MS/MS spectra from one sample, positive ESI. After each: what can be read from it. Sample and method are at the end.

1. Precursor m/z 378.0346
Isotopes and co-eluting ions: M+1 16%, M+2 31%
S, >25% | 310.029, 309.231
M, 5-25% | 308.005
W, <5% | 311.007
Reads as inorganic or metal-containing ion. A better scan would help confirm this. RT = 36.7 min Collision energy 35.

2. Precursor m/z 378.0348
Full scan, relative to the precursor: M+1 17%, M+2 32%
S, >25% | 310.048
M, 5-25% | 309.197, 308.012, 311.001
Reads as inorganic or metal-containing ion. A better scan would help confirm this. RT = 36.8 min Collision energy 35.

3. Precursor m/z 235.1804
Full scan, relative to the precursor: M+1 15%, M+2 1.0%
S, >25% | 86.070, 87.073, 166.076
Best ion formula, uncertain: C14H23N2O+. Some main peaks are unassigned, so the spectrum may be mixed. RT = 36.8 min Collision energy 35.

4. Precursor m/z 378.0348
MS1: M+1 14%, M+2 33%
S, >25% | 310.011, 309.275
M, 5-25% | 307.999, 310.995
Reads as inorganic or metal-containing ion. A better scan would help confirm this. RT = 36.8 min Collision energy 35.

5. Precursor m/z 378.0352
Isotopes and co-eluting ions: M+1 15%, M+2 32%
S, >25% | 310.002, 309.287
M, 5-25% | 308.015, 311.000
Reads as inorganic or metal-containing ion. A better scan would help confirm this. RT = 36.8 min Collision energy 35.

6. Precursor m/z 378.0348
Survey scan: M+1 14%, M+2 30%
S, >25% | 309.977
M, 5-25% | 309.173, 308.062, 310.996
Reads as inorganic or metal-containing ion. RT = 37.2 min Collision energy 35.

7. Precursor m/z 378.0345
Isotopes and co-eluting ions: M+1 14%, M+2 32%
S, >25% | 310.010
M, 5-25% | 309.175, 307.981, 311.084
Reads as inorganic or metal-containing ion. A better scan would help confirm this. RT = 37.2 min Collision energy 35.

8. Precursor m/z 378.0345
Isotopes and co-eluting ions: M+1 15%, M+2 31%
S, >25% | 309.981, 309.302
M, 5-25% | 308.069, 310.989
Reads as inorganic or metal-containing ion. A better scan would help confirm this. RT = 37.2 min Collision energy 35.

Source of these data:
Listed for the study as a whole: Jatropha curcas, blank sample
Acquired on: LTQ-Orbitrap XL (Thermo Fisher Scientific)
Sample metadata: isolate: KDRI2022_SE15_JC0002; organism: Jatropha curcas; tissue: fruit; dev stage: stage 2
Project: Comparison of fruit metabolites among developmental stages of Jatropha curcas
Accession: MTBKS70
